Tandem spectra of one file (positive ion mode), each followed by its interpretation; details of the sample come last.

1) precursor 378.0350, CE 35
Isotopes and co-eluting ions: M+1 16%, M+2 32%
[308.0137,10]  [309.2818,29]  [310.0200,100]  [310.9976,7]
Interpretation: Reads as inorganic or metal-containing ion. This scan alone may not settle the call. Retention time: 30.0 min.

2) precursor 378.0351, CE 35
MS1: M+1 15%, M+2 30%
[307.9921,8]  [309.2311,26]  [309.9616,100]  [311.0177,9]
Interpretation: Reads as inorganic or metal-containing ion. This scan alone may not settle the call. Retention time: 30.1 min.

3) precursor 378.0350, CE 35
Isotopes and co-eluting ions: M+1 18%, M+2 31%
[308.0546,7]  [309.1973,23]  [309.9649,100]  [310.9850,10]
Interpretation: Reads as inorganic or metal-containing ion. This scan alone may not settle the call. Retention time: 30.0 min.

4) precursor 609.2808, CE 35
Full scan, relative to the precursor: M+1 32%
[195.1262,19]  [196.2091,6]  [236.1568,6]  [365.1838,8]  [366.2814,16][C25H36NO+]  [368.1903,8][C15H30NO9+]  [369.2695,11]  [397.2529,79]  [398.2780,93]  [435.6807,7]  [436.4241,11]  [437.2690,10][C28H37O4+]  [448.2039,76]  [449.2261,100]  [577.3178,11]  [578.2952,39]  [592.1852,6]  [593.3111,4]
Interpretation: Tentatively Reserpine, COC(=O)C1C2CC3c4[nH]c5cc(OC)ccc5c4CCN3CC2CC(OC(=O)c2cc(OC)c(OC)c(OC)c2)C1OC (C33H40N2O9, [M+H]+). This scan alone may not settle the call. Retention time: 30.3 min.
Chance of each structure for C33H40N2O9 [M+H]+: Reserpine, COC(=O)C1C2CC3c4[nH]c5cc(OC)ccc5c4CCN3CC2CC(OC(=O)c2cc(OC)c(OC)c(OC)c2)C1OC (58%); Methoserpidine, COC(=O)C1C2CC3c4[nH]c5ccc(OC)cc5c4CCN3CC2CC(OC(=O)c2cc(OC)c(OC)c(OC)c2)C1OC (4%); not listed (38%)

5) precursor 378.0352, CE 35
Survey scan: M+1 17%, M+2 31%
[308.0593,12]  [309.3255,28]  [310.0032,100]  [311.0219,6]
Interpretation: Reads as inorganic or metal-containing ion. This scan alone may not settle the call. Retention time: 30.1 min.

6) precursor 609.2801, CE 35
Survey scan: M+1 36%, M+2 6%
[195.1225,19][C8H19O5+]  [196.1177,5][C7H18NO5+]  [236.0979,8]  [365.2888,8]  [366.2482,11]  [368.2085,8][C19H30NO6+]  [369.2858,9]  [397.2061,60]  [398.2598,100]  [436.1785,9][C25H26NO6+]  [437.2112,11]  [448.2220,66]  [449.2295,91]  [577.4432,9]  [578.2844,30]  [592.2536,5][C33H38NO9+ (loss of NH3)]
Interpretation: Tentatively Reserpine, COC(=O)C1C2CC3c4[nH]c5cc(OC)ccc5c4CCN3CC2CC(OC(=O)c2cc(OC)c(OC)c(OC)c2)C1OC (C33H40N2O9, [M+H]+). This scan alone may not settle the call. Retention time: 30.2 min.
Chance of each structure for C33H40N2O9 [M+H]+: Reserpine, COC(=O)C1C2CC3c4[nH]c5cc(OC)ccc5c4CCN3CC2CC(OC(=O)c2cc(OC)c(OC)c(OC)c2)C1OC (58%); Methoserpidine, COC(=O)C1C2CC3c4[nH]c5ccc(OC)cc5c4CCN3CC2CC(OC(=O)c2cc(OC)c(OC)c(OC)c2)C1OC (4%); not listed (38%)

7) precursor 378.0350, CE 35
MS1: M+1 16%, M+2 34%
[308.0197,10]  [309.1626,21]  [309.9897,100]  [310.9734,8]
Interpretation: Reads as inorganic or metal-containing ion. This scan alone may not settle the call. Retention time: 30.3 min.

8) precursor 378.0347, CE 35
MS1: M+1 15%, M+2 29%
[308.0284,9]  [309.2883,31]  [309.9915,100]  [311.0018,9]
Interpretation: Reads as inorganic or metal-containing ion. This scan alone may not settle the call. Retention time: 30.2 min.

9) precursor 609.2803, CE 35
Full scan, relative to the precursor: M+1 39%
[195.0794,19][C14H11O+]  [196.1833,6]  [236.1206,8]  [365.2253,8]  [366.2832,13]  [368.2592,7][C24H34NO2+]  [369.2649,10]  [397.1852,60][C20H29O8+]  [398.2335,100][C24H32NO4+]  [436.2607,10]  [437.1107,13]  [448.2252,64][C31H30NO2+]  [449.2465,98]  [577.3578,5]  [578.3317,34]  [592.5474,5]
Interpretation: Tentatively Reserpine, COC(=O)C1C2CC3c4[nH]c5cc(OC)ccc5c4CCN3CC2CC(OC(=O)c2cc(OC)c(OC)c(OC)c2)C1OC (C33H40N2O9, [M+H]+). This scan alone may not settle the call. Retention time: 30.0 min.
Chance of each structure for C33H40N2O9 [M+H]+: Reserpine, COC(=O)C1C2CC3c4[nH]c5cc(OC)ccc5c4CCN3CC2CC(OC(=O)c2cc(OC)c(OC)c(OC)c2)C1OC (52%); Methoserpidine, COC(=O)C1C2CC3c4[nH]c5ccc(OC)cc5c4CCN3CC2CC(OC(=O)c2cc(OC)c(OC)c(OC)c2)C1OC (3%); not listed (45%)

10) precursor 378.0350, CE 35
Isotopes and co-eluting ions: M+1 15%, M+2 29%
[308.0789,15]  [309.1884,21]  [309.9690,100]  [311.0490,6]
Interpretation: Reads as inorganic or metal-containing ion. This scan alone may not settle the call. Retention time: 30.0 min.

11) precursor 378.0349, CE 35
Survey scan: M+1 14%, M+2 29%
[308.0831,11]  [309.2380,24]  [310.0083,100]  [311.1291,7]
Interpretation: Reads as inorganic or metal-containing ion. This scan alone may not settle the call. Retention time: 30.1 min.

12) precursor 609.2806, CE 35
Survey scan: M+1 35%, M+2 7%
[195.0504,16][C6H11O7+]  [196.1756,5]  [236.1832,7]  [365.2125,7][C24H29O3+]  [366.2705,13]  [368.2581,7][C24H34NO2+]  [369.2943,8]  [397.2076,57]  [398.2415,100]  [436.3641,11]  [437.2200,9]  [448.2249,62][C31H30NO2+]  [449.2866,95]  [577.4466,10]  [578.3166,33]  [592.2397,5]
Interpretation: Tentatively Reserpine, COC(=O)C1C2CC3c4[nH]c5cc(OC)ccc5c4CCN3CC2CC(OC(=O)c2cc(OC)c(OC)c(OC)c2)C1OC (C33H40N2O9, [M+H]+). This scan alone may not settle the call. Retention time: 30.1 min.
Chance of each structure for C33H40N2O9 [M+H]+: Reserpine, COC(=O)C1C2CC3c4[nH]c5cc(OC)ccc5c4CCN3CC2CC(OC(=O)c2cc(OC)c(OC)c(OC)c2)C1OC (52%); Methoserpidine, COC(=O)C1C2CC3c4[nH]c5ccc(OC)cc5c4CCN3CC2CC(OC(=O)c2cc(OC)c(OC)c(OC)c2)C1OC (3%); not listed (45%)

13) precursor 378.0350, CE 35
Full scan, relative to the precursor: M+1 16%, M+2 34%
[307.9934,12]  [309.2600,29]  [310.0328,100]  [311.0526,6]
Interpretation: Reads as inorganic or metal-containing ion. This scan alone may not settle the call. Retention time: 30.3 min.

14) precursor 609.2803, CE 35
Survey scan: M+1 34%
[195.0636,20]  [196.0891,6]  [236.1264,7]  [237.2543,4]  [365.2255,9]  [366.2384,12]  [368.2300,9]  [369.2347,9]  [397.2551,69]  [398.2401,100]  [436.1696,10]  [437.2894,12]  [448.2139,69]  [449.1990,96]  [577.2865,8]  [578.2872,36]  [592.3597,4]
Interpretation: Tentative composition C33H41N2O9+. This scan alone may not settle the call. Retention time: 30.2 min.

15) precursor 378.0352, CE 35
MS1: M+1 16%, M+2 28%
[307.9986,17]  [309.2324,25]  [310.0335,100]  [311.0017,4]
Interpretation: Reads as inorganic or metal-containing ion. This scan alone may not settle the call. Retention time: 30.3 min.

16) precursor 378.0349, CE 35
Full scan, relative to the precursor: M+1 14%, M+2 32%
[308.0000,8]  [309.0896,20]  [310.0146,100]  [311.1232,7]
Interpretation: Reads as inorganic or metal-containing ion. This scan alone may not settle the call. Retention time: 30.2 min.

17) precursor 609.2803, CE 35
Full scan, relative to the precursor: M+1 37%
[195.0770,19][C9H11N2O3+]  [196.1921,4]  [236.1730,8]  [365.2845,9][C26H37O+]  [366.3014,14]  [368.2257,9]  [369.2694,12]  [397.2261,70][C27H29N2O+]  [398.2823,100][C29H36N+]  [436.2565,12]  [437.2738,13]  [448.2241,79]  [449.2289,99]  [577.4269,10]  [578.3065,34]  [592.2460,5]  [593.2905,5]
Interpretation: [M+H]+ of C33H40N2O9; probably Reserpine, COC(=O)C1C2CC3c4[nH]c5cc(OC)ccc5c4CCN3CC2CC(OC(=O)c2cc(OC)c(OC)c(OC)c2)C1OC or a near isomer. This scan alone may not settle the call. Retention time: 30.3 min.
Chance of each structure for C33H40N2O9 [M+H]+: Reserpine, COC(=O)C1C2CC3c4[nH]c5cc(OC)ccc5c4CCN3CC2CC(OC(=O)c2cc(OC)c(OC)c(OC)c2)C1OC (26%); Methoserpidine, COC(=O)C1C2CC3c4[nH]c5ccc(OC)cc5c4CCN3CC2CC(OC(=O)c2cc(OC)c(OC)c(OC)c2)C1OC (10%); not listed (64%)

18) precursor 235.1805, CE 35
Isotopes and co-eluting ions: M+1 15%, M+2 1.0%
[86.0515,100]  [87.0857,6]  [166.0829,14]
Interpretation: Tentative composition C14H23N2O+. This scan alone may not settle the call. Some main peaks are unassigned, so the spectrum may be mixed. Retention time: 30.0 min.

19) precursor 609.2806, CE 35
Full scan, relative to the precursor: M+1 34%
[195.0468,19]  [196.1582,6]  [236.1395,8]  [237.2086,5]  [365.2813,9]  [366.2113,13][C16H32NO8+]  [368.2029,8][C26H26NO+]  [369.1536,9][C18H25O8+]  [397.2080,65]  [398.2582,100]  [436.2419,10]  [437.2119,12][C30H29O3+]  [448.2184,73]  [449.2360,96]  [577.4501,11]  [578.3138,31]  [592.4389,6]
Interpretation: [M+H]+ of C33H40N2O9; a weak lead is Reserpine, COC(=O)C1C2CC3c4[nH]c5cc(OC)ccc5c4CCN3CC2CC(OC(=O)c2cc(OC)c(OC)c(OC)c2)C1OC or something close to it. Retention time: 30.1 min.
Chance of each structure for C33H40N2O9 [M+H]+: Reserpine, COC(=O)C1C2CC3c4[nH]c5cc(OC)ccc5c4CCN3CC2CC(OC(=O)c2cc(OC)c(OC)c(OC)c2)C1OC (32%); Methoserpidine, COC(=O)C1C2CC3c4[nH]c5ccc(OC)cc5c4CCN3CC2CC(OC(=O)c2cc(OC)c(OC)c(OC)c2)C1OC (7%); not listed (61%)

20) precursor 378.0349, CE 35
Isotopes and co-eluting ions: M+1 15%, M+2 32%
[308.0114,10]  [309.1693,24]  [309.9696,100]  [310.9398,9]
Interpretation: Reads as inorganic or metal-containing ion. Retention time: 30.1 min.

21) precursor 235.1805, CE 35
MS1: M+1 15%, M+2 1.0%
[86.0596,100][C4H8NO+]  [87.0621,6]  [166.0755,16]
Interpretation: Tentative composition C14H23N2O+. This scan alone may not settle the call. Retention time: 29.9 min.

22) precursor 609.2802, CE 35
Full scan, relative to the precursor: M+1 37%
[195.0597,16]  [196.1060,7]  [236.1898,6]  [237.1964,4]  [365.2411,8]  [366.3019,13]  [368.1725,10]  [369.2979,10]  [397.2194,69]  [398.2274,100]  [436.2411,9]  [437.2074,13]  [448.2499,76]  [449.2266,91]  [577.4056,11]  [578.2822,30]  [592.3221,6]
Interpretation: Tentative composition C33H41N2O9+. Retention time: 30.1 min.

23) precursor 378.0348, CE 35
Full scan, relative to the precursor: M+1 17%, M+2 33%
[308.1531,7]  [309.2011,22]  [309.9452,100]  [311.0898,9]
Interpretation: Reads as inorganic or metal-containing ion. Retention time: 30.2 min.

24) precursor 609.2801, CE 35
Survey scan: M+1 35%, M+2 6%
[195.0332,18]  [196.1310,5]  [236.1259,9]  [365.2512,11]  [366.2651,14]  [368.1930,8][C15H30NO9+]  [369.2708,8]  [397.2164,74]  [398.2506,90]  [436.2654,12]  [437.2849,10][C32H37O+]  [448.2302,73]  [449.2614,100]  [577.2897,8]  [578.2734,35]  [593.2951,4]
Interpretation: Tentatively Reserpine, COC(=O)C1C2CC3c4[nH]c5cc(OC)ccc5c4CCN3CC2CC(OC(=O)c2cc(OC)c(OC)c(OC)c2)C1OC (C33H40N2O9, [M+H]+). Retention time: 30.3 min.
Chance of each structure for C33H40N2O9 [M+H]+: Reserpine, COC(=O)C1C2CC3c4[nH]c5cc(OC)ccc5c4CCN3CC2CC(OC(=O)c2cc(OC)c(OC)c(OC)c2)C1OC (62%); Methoserpidine, COC(=O)C1C2CC3c4[nH]c5ccc(OC)cc5c4CCN3CC2CC(OC(=O)c2cc(OC)c(OC)c(OC)c2)C1OC (6%); not listed (32%)

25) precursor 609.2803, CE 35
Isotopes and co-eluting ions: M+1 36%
[195.0537,16][C12H7N2O+]  [196.1325,7][C11H18NO2+]  [236.0971,7]  [365.2412,8]  [366.3069,14]  [368.1498,8][C21H22NO5+]  [369.2906,9]  [397.2250,60]  [398.2496,100][C28H32NO+]  [436.2236,10]  [437.2289,13]  [448.2151,66]  [449.2098,92]  [577.3388,8]  [578.2873,34]  [592.2253,5]
Interpretation: Tentatively Reserpine, COC(=O)C1C2CC3c4[nH]c5cc(OC)ccc5c4CCN3CC2CC(OC(=O)c2cc(OC)c(OC)c(OC)c2)C1OC (C33H40N2O9, [M+H]+). This scan alone may not settle the call. Retention time: 30.2 min.
Chance of each structure for C33H40N2O9 [M+H]+: Reserpine, COC(=O)C1C2CC3c4[nH]c5cc(OC)ccc5c4CCN3CC2CC(OC(=O)c2cc(OC)c(OC)c(OC)c2)C1OC (58%); Methoserpidine, COC(=O)C1C2CC3c4[nH]c5ccc(OC)cc5c4CCN3CC2CC(OC(=O)c2cc(OC)c(OC)c(OC)c2)C1OC (4%); not listed (38%)

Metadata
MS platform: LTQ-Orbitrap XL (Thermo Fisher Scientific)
Run details: blank or medium control
Title: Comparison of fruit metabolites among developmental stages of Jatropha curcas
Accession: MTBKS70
